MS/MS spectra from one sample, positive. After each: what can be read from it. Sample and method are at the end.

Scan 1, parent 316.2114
- 81.0688	102 (C6H9+)
- 82.0720	49
- 84.0809	50 (C5H10N+)
- 102.0911	999 (C5H12NO+)
- 103.0955	42
- 105.0333	95 (C7H5O+)
- 115.0377	88 (C5H7O3+)
- 123.0811	57
- 123.1160	377 (C9H15+)
- 128.1062	91 (C7H14NO+)
- 149.0612	166
- 184.1700	61
- 316.2147	155
Result: C16H30NO5+; most likely C16H29NO5 as [M+H]+. No structure assigned. Likely class: Fatty Acyls. RT 2.3 min.
Possible structures for C16H29NO5 [M+H]+ (probability): COC(=O)CCC(=O)OCCN1C(C)(C)CC(O)CC1(C)C, p=0.11; CC1(C)CC(OC(=O)CCCC(=O)O)CC(C)(C)N1CCO (in silico), p=0.03; COC(=O)CCC(=O)OC1CC(C)(C)N(CCO)C(C)(C)C1 (in silico), p=0.03; other, p=0.83

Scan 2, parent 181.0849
- 77.0381	102 (C6H5+)
- 91.0539	276 (C7H7+ (loss of C3H6O3))
- 92.0615	61
- 93.0698	269 (C7H9+ (loss of C3H4O3))
- 94.0633	68
- 95.0489	51 (C6H7O+ (loss of C4H6O2))
- 97.9656	75
- 102.0452	51
- 103.0538	406 (C8H7+ (loss of C2H6O3))
- 104.0562	84
- 105.0441	151
- 109.0730	72
- 115.0529	55 (C9H7+ (loss of CH6O3))
- 118.9413	93
- 120.0698	67
- 121.0638	999 (C8H9O+ (loss of C2H4O2))
- 121.0969	53
- 123.0817	380
- 131.9709	57
- 134.0608	88
- 135.0909	346
- 136.0967	277
Result: Tentative composition C10H13O3+. A better scan would help confirm this. RT 2.3 min.

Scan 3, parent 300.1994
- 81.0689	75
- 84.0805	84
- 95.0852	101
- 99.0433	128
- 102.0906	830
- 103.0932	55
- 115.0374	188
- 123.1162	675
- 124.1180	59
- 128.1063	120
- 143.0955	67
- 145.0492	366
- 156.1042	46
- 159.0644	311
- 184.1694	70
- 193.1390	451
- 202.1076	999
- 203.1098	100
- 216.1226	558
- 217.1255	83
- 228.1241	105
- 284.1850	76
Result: Probably not a sample metabolite as such: magnesium adduct ion, MgC12H31NO4Na+. RT 2.6 min.

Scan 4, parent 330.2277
- 81.0688	83 (C6H9+)
- 84.0812	87 (C5H10N+)
- 101.0227	115 (C4H5O3+)
- 102.0911	999 (C5H12NO+)
- 103.0940	65
- 123.1160	302 (C9H15+)
- 128.1072	83 (C7H14NO+)
- 129.0538	95 (C6H9O3+)
- 147.0651	40 (C6H11O4+)
- 149.0578	41
- 330.2272	284 (C17H32NO5+ (precursor))
Result: C17H32NO5+; most likely C17H31NO5 as [M+H]+. No structure assigned. Likely class: Fatty Acyls. RT 2.7 min.
Possible structures for C17H31NO5 [M+H]+ (probability): CCOC(=O)CCC(=O)OC1CC(C)(C)N(CCO)C(C)(C)C1 (in silico), p=0.20; CCOC(=O)CCC(=O)OC(C)N1C(C)(C)CC(O)CC1(C)C, p=0.03; other, p=0.77

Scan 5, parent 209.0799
- 83.0121	122 (C4H3O2+)
- 91.0557	190
- 95.0490	102 (C6H7O+)
- 105.0408	90
- 105.0683	101
- 107.0486	89 (C7H7O+)
- 107.0854	106 (C8H11+)
- 115.0548	192
- 117.0691	248 (C9H9+ (loss of C2H4O4))
- 121.0657	104
- 123.0425	68
- 135.0798	275 (C9H11O+ (loss of C2H2O3))
- 139.0753	118 (C8H11O2+ (loss of C3H2O2))
- 145.0635	188 (C10H9O+ (loss of CH2O2 + H2O))
- 148.0507	227 (C9H8O2+•)
- 150.0880	76
- 163.0757	999 (C10H11O2+ (loss of CH2O2))
- 164.0762	105
- 176.0459	81
- 178.0548	88
- 181.0860	95 (C10H13O3+ (loss of CO))
- 191.0696	547 (C11H11O3+ (loss of H2O))
Result: C11H13O4+; most likely C11H12O4 as [M+H]+. No structure assigned. RT 2.9 min.
Possible structures for C11H12O4 [M+H]+ (probability): 6-Methoxymellein, COc1cc(O)c2c(c1)CC(C)OC2=O, p=0.33; 6-hydroxy-8-methoxy-3-methyl-3,4-dihydroisocoumarin, COc1cc(O)cc2c1C(=O)OC(C)C2, p=0.09; other, p=0.58

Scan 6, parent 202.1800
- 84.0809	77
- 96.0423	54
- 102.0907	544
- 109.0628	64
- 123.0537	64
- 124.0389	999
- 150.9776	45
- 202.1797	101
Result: Tentative composition C11H24NO2+. Some main peaks are unassigned, so the spectrum may be mixed. RT 0.3 min.

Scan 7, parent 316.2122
- 85.0662	50
- 99.0430	97 (C5H7O2+)
- 102.0912	100 (C5H12NO+)
- 105.0310	61
- 115.0372	175
- 130.1607	53
- 144.0643	78 (C6H10NO3+)
- 149.0588	136 (C9H9O2+)
- 159.0648	454 (C7H11O4+)
- 176.0903	299 (C7H14NO4+)
- 216.1224	999 (C10H18NO4+)
- 217.1252	86
- 316.2126	281 (C16H30NO5+ (precursor))
Result: Tentatively COC(=O)CCC(=O)OCCN1C(C)(C)CC(O)CC1(C)C (C16H29NO5, [M+H]+). RT 1.6 min.
Possible structures for C16H29NO5 [M+H]+ (probability): COC(=O)CCC(=O)OCCN1C(C)(C)CC(O)CC1(C)C, p=0.53; C=C(CC(=O)OC)OOCCN1C(C)(C)CC(O)CC1(C)C, p=0.06; COC(=O)CCC(=O)OCCN1C(C)(C)CCC(O)C1(C)C, p=0.03; other, p=0.38

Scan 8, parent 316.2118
- 81.0696	65 (C6H9+)
- 84.0807	80 (C5H10N+)
- 85.0642	58 (C5H9O+)
- 99.0435	145 (C5H7O2+)
- 102.0910	489 (C5H12NO+)
- 115.0384	234 (C5H7O3+)
- 123.1163	178 (C9H15+)
- 128.1073	53 (C7H14NO+)
- 136.0616	134
- 144.0642	49 (C6H10NO3+)
- 159.0646	515 (C7H11O4+)
- 176.0915	193 (C7H14NO4+)
- 216.1228	999 (C10H18NO4+)
- 217.1272	98
- 316.2122	349 (C16H30NO5+ (precursor))
Result: Tentatively COC(=O)CCC(=O)OCCN1C(C)(C)CC(O)CC1(C)C or a related isomer (C16H29NO5, [M+H]+). RT 0.2 min.
Possible structures for C16H29NO5 [M+H]+ (probability): COC(=O)CCC(=O)OCCN1C(C)(C)CC(O)CC1(C)C, p=0.37; C=C(CC(=O)OC)OOCCN1C(C)(C)CC(O)CC1(C)C, p=0.06; COC(=O)CCC(=O)OCCN1C(C)(C)CCC(O)C1(C)C, p=0.03; other, p=0.54

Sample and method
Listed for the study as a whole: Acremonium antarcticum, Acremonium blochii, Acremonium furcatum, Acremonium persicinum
Instrument: impact HD
Preparation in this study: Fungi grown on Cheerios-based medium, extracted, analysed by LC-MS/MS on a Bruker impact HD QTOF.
Sample: method: LC-MS/MS, Bruker impact HD; medium: Cheerios-based medium
Title: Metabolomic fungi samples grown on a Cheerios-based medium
